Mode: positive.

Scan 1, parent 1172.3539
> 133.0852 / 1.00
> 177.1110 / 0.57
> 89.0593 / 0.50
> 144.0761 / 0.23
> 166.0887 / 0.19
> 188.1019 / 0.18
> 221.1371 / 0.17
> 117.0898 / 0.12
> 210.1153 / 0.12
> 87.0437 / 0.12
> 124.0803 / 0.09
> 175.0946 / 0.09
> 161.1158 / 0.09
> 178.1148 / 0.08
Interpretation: By mass alone: 89.0593 C4H9O2+, 87.0437 C4H7O2+. Commonly read as 89.0593 (polyethylene glycol unit), though other structures fit. RT 329 s.

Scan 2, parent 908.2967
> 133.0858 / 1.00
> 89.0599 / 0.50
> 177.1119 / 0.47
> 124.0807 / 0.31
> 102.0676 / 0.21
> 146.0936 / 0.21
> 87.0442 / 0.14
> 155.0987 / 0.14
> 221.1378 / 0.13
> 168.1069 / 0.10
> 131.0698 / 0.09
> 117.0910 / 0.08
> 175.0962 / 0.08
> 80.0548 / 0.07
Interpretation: By mass alone: 133.0858 C6H13O3+, 117.0910 C6H13O2+, 89.0599 C4H9O2+, 87.0442 C4H7O2+. Commonly read as 133.0858 (polyethylene glycol unit), 89.0599 (polyethylene glycol unit), though other structures fit. RT 330 s.

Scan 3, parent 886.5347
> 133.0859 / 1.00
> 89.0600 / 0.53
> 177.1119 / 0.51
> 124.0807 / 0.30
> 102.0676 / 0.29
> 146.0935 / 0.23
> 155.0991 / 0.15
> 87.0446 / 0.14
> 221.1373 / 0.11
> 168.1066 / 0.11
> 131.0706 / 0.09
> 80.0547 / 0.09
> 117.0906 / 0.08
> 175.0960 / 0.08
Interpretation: By mass alone: 133.0859 C6H13O3+, 131.0706 C6H11O3+, 89.0600 C4H9O2+, 87.0446 C4H7O2+. Commonly read as 133.0859 (polyethylene glycol unit), 89.0600 (polyethylene glycol unit), though other structures fit. RT 331 s.

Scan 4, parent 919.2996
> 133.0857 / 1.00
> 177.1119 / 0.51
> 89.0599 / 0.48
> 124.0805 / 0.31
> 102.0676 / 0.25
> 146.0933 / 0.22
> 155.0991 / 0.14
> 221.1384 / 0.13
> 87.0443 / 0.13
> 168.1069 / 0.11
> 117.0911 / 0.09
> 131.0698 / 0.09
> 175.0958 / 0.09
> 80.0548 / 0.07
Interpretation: By mass alone: 133.0857 C6H13O3+, 117.0911 C6H13O2+, 89.0599 C4H9O2+, 87.0443 C4H7O2+. Commonly read as 133.0857 (polyethylene glycol unit), 89.0599 (polyethylene glycol unit), though other structures fit. RT 331 s.

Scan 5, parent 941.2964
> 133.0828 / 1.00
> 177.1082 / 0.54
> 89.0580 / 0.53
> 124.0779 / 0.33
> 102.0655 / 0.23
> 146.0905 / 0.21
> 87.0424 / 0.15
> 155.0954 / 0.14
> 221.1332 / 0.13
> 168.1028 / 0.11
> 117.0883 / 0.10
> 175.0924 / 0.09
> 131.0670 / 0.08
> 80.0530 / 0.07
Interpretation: By mass alone: 102.0655 C3H8N3O+. RT 332 s.

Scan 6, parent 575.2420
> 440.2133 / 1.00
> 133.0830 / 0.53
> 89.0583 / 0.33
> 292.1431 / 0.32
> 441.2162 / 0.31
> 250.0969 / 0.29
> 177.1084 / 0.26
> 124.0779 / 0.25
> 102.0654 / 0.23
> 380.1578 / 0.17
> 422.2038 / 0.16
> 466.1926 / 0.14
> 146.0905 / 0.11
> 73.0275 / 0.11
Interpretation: By mass alone: 102.0654 C3H8N3O+, 73.0275 C3H5O2+. RT 332 s.

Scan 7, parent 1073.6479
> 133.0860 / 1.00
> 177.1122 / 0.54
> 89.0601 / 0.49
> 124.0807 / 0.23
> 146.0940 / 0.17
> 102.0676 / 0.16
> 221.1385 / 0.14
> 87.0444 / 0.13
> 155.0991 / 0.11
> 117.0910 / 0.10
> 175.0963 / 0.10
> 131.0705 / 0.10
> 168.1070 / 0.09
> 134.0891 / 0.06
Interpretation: By mass alone: 133.0860 C6H13O3+, 131.0705 C6H11O3+, 117.0910 C6H13O2+, 89.0601 C4H9O2+, 87.0444 C4H7O2+. Commonly read as 133.0860 (polyethylene glycol unit), 89.0601 (polyethylene glycol unit), though other structures fit. RT 337 s.

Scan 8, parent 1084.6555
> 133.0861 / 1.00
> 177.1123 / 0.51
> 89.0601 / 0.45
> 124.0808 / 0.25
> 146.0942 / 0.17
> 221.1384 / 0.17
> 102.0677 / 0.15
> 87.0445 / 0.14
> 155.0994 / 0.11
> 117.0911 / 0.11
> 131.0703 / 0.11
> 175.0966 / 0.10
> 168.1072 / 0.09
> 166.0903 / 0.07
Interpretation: By mass alone: 133.0861 C6H13O3+, 131.0703 C6H11O3+, 117.0911 C6H13O2+, 89.0601 C4H9O2+, 87.0445 C4H7O2+. Commonly read as 133.0861 (polyethylene glycol unit), 89.0601 (polyethylene glycol unit), though other structures fit. RT 337 s.

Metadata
Source given for the study: Homo sapiens
MS platform: maXis
Preparation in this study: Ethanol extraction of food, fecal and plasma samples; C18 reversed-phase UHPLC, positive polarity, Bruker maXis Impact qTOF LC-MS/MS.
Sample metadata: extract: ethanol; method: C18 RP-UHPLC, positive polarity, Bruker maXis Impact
Dataset: CIAO C18-LC-MS/MS Positive Polarity
Accession: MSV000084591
